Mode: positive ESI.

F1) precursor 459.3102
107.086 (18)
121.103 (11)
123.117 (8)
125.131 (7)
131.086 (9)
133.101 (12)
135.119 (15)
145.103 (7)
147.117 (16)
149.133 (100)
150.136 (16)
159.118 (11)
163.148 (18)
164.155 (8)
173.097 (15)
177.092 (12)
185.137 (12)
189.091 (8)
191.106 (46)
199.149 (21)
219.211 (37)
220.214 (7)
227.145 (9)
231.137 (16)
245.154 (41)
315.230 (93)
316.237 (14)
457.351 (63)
C28H43O5+; most likely C28H42O5 as [M+H]+. No structure assigned. It comes off at 7.3 min.
Structure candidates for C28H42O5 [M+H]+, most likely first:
- Chaxine B, CC(C)C(C)C=CC(C)C1CCC2C(=CC(=O)OC3(C)CCC(O)CC3=O)C(=O)CCC21C: 0.19
- something else: 0.81
Annotated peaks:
- 107.086: C8H11+
- 123.117: C9H15+
- 131.086: C10H11+
- 133.101: C10H13+
- 147.117: C11H15+
- 149.133: C11H17+
- 159.118: C12H15+
- 163.148: C12H19+
- 173.097: C12H13O+
- 177.092: C11H13O2+
- 189.091: C12H13O2+
- 191.106: C12H15O2+
- 199.149: C15H19+
- 219.211: C16H27+
- 227.145: C16H19O+
- 231.137: C15H19O2+
- 245.154: C16H21O2+

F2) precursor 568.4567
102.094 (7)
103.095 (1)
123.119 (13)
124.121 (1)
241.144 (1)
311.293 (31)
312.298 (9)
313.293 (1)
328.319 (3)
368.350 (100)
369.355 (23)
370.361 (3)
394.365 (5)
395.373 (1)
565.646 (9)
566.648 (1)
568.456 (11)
Composition C33H62NO6+; not identified further. This scan alone may not settle the call. It comes off at 7.3 min.

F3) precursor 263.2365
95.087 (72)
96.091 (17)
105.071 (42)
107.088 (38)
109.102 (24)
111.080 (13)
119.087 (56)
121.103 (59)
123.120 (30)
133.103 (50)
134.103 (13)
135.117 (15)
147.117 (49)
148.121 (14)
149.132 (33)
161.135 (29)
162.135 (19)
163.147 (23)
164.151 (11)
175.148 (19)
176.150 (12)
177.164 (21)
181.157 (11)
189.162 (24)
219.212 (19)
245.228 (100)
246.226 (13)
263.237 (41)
Composition C18H31O+; not identified further. This scan alone may not settle the call. It comes off at 7.4 min.

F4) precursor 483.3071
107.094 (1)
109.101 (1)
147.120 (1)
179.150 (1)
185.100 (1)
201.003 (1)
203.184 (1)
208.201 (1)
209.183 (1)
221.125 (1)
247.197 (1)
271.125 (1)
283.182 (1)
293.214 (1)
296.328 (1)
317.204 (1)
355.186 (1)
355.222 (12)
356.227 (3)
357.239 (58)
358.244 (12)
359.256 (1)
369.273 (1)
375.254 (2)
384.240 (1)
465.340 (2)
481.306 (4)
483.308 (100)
C28H44NaO5+; most likely C28H44O5 as [M+Na]+. No structure assigned. It comes off at 7.4 min.
Structure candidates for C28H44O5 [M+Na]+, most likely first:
- Chaxine D, CC(C)C(C)CCC(C)C1CCC2C(=CC(=O)OC3(C)CCC(O)CC3=O)C(=O)CCC21C: 0.11
- something else: 0.89
Annotated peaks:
- 357.239: C21H34NaO3+ (C7H10O2 lost)
- 375.254: C23H35O4+ (C5H9NaO lost)
- 483.308: C28H44NaO5+ precursor

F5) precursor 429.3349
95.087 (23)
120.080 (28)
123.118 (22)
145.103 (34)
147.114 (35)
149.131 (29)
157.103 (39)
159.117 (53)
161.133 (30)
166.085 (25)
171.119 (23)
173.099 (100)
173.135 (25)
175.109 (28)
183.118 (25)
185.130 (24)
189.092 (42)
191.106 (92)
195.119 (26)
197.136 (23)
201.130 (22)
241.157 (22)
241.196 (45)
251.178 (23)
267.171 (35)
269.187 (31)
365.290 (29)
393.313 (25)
By mass alone: 161.133 C12H17+, 159.117 C12H15+, 123.118 C9H15+, 120.080 C8H10N+. It comes off at 7.5 min.

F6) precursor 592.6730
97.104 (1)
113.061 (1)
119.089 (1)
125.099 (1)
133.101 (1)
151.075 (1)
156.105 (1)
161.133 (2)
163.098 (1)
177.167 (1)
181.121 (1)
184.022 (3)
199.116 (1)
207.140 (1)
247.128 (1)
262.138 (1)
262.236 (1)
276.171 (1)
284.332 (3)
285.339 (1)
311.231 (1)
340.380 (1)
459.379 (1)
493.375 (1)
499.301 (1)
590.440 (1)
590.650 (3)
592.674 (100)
Composition C41H86N+; not identified further. This scan alone may not settle the call. It comes off at 7.5 min.

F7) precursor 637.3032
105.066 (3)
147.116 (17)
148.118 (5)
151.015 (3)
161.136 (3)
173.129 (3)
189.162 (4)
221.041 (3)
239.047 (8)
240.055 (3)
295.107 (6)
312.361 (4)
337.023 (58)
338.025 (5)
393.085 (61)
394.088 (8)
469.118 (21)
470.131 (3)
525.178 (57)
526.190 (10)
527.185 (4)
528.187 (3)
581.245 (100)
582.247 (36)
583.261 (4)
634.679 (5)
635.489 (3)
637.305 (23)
Ion formula probably C33H51O8P2+. It comes off at 7.5 min.
Structure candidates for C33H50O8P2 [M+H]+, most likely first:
- CC(C)(C)c1ccc(OP2(=O)OCC3(CO2)COP(=O)(Oc2ccc(C(C)(C)C)cc2C(C)(C)C)OC3)c(C(C)(C)C)c1: 0.47
- something else: 0.53
Annotated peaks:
- 239.047: C11H12O4P+
- 295.107: C8H25O7P2+
- 337.023: C11H15O8P2+
- 393.085: C15H23O8P2+
- 469.118: C21H27O8P2+ (C12H24 lost)
- 525.178: C25H35O8P2+ (C8H16 lost)
- 526.190: C25H36O8P2+•
- 581.245: C29H43O8P2+ (C4H8 lost)
- 583.261: C29H45O8P2+ (C4H6 lost)
- 637.305: C33H51O8P2+ precursor

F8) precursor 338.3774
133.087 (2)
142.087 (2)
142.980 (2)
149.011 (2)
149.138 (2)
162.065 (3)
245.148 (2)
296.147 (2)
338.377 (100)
Ion formula probably C23H48N+. This scan alone may not settle the call. It comes off at 7.5 min.

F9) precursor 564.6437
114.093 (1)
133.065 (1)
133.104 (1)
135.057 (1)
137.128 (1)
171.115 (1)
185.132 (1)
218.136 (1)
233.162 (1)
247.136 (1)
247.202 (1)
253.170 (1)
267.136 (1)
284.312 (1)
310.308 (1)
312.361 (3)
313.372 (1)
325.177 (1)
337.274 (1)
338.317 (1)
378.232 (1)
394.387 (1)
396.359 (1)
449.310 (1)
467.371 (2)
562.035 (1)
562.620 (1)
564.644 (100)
Ion formula probably C39H82N+. This scan alone may not settle the call. It comes off at 7.6 min.

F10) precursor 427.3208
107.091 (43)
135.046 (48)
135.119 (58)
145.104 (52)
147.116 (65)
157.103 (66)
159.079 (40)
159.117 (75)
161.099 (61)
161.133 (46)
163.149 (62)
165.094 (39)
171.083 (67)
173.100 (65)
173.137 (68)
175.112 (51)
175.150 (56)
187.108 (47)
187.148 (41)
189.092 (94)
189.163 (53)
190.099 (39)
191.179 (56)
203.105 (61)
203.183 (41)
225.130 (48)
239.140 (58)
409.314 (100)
Ion formula probably C28H43O3+. It comes off at 7.6 min.

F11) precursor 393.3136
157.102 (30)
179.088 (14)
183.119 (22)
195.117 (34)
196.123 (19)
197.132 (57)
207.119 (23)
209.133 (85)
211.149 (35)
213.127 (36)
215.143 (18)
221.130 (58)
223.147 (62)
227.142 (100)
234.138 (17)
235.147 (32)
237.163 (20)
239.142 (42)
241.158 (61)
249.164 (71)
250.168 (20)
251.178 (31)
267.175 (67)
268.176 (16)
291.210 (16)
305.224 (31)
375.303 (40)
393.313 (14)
Ion formula probably C28H41O+. It comes off at 7.6 min.
Annotated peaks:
- 157.102: C12H13+
- 195.117: C15H15+ (C13H26O lost)
- 197.132: C15H17+ (C13H24O lost)
- 209.133: C16H17+ (C12H24O lost)
- 211.149: C16H19+ (C12H22O lost)
- 213.127: C15H17O+ (C13H24 lost)
- 215.143: C15H19O+ (C13H22 lost)
- 223.147: C17H19+ (C11H22O lost)
- 227.142: C16H19O+ (C12H22 lost)
- 249.164: C19H21+ (C9H20O lost)
- 267.175: C19H23O+ (C9H18 lost)
- 291.210: C22H27+ (C6H14O lost)
- 393.313: C28H41O+ precursor

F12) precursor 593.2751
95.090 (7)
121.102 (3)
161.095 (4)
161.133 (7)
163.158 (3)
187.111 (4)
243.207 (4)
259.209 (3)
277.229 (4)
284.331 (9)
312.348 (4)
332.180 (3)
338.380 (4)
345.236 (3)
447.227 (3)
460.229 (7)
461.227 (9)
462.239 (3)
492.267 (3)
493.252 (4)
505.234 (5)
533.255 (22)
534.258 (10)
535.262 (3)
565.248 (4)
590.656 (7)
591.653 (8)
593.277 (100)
Ion formula probably C32H42NaO9+. This scan alone may not settle the call. It comes off at 7.6 min.

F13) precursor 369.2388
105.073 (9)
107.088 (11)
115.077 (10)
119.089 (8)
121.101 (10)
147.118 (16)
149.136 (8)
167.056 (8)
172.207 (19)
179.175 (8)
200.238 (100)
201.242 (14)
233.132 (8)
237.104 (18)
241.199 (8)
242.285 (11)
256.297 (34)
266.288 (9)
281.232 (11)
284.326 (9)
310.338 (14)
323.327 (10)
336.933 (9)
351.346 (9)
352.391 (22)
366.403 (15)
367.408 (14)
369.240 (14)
Composition C22H34NaO3+; not identified further. Another ion of the same compound would help confirm this. It comes off at 7.8 min.

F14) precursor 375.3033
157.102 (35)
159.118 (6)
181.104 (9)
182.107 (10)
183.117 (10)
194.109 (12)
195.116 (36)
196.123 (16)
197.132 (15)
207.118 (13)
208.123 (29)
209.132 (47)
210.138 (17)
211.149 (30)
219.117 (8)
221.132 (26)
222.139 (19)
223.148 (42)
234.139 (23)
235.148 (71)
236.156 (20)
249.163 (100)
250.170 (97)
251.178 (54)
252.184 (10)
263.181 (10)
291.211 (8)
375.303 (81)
Ion formula probably C28H39+. This scan alone may not settle the call. It comes off at 8.0 min.
Annotated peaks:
- 157.102: C12H13+
- 159.118: C12H15+
- 183.117: C14H15+ (C14H24 lost)
- 194.109: C15H14+•
- 195.116: C15H15+ (C13H24 lost)
- 197.132: C15H17+ (C13H22 lost)
- 207.118: C16H15+ (C12H24 lost)
- 209.132: C16H17+ (C12H22 lost)
- 211.149: C16H19+ (C12H20 lost)
- 219.117: C17H15+ (C11H24 lost)
- 221.132: C17H17+ (C11H22 lost)
- 223.148: C17H19+ (C11H20 lost)
- 235.148: C18H19+ (C10H20 lost)
- 236.156: C18H20+•
- 263.181: C20H23+ (C8H16 lost)
- 291.211: C22H27+ (C6H12 lost)
- 375.303: C28H39+ precursor

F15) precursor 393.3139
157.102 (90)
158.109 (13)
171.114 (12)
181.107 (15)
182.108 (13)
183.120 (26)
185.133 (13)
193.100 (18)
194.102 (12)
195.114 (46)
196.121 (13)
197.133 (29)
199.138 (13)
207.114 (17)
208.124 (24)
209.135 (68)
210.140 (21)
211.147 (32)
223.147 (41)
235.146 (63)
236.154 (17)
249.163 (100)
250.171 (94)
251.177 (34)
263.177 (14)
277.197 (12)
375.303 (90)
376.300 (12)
Ion formula probably C28H41O+. Another ion of the same compound would help confirm this. It comes off at 8.0 min.

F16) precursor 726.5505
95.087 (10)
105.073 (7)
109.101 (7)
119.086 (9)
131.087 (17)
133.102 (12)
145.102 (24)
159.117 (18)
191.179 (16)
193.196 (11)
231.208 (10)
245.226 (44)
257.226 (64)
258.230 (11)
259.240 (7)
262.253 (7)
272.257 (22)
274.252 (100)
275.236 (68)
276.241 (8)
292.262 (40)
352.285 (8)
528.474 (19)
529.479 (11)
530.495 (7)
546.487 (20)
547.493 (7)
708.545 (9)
C41H76NO9+; most likely C41H75NO9 as [M+H]+. No structure assigned. Class: Sphingolipids. It comes off at 8.0 min.
Annotated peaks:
- 95.087: C7H11+
- 109.101: C8H13+
- 119.086: C9H11+
- 131.087: C10H11+
- 133.102: C10H13+
- 145.102: C11H13+
- 159.117: C12H15+
- 191.179: C14H23+
- 193.196: C14H25+
- 245.226: C18H29+
- 257.226: C19H29+
- 262.253: C18H32N+
- 274.252: C19H32N+
- 275.236: C19H31O+
- 352.285: C21H38NO3+
- 529.479: C39H61+ (C2H15NO9 lost)
- 530.495: C35H64NO2+ (C6H12O7 lost)
- 708.545: C41H74NO8+ (H2O lost)

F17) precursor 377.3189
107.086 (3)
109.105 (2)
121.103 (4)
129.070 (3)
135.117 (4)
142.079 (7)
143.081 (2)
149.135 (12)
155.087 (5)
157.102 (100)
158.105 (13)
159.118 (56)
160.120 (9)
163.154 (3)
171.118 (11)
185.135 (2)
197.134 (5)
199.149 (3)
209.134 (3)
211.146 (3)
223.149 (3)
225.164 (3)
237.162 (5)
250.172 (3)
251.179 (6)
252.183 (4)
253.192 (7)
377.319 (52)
Tentative formulas, best first: C28H41+ 0.65. If C28H41+: peaks explained: 251.179 C19H23+, 159.118 C12H15+, 157.102 C12H13+, 155.087 C12H11+. It comes off at 8.0 min.

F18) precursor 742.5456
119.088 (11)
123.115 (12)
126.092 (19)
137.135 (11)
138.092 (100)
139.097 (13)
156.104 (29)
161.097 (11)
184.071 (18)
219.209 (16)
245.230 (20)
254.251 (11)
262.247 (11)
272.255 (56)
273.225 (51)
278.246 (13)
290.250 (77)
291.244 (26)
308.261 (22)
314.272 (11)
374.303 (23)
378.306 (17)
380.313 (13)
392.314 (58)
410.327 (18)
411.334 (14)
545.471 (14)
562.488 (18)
A weak lead: HexCer 35:3;O4, C41H75NO10, [M+H]+. It comes off at 8.1 min.

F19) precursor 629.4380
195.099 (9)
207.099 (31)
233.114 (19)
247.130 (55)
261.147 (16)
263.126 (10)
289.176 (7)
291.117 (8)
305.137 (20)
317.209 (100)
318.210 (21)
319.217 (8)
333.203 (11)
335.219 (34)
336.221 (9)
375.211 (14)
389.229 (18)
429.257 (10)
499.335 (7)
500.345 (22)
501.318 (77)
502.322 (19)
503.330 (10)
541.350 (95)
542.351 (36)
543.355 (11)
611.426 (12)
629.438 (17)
Unknown. It comes off at 8.1 min.

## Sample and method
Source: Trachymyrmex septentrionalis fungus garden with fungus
MS platform: maXis
Method: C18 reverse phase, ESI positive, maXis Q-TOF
Strain: JKS1884
Material: fungus garden
Extract: dichloromethane-methanol 2:1
Title: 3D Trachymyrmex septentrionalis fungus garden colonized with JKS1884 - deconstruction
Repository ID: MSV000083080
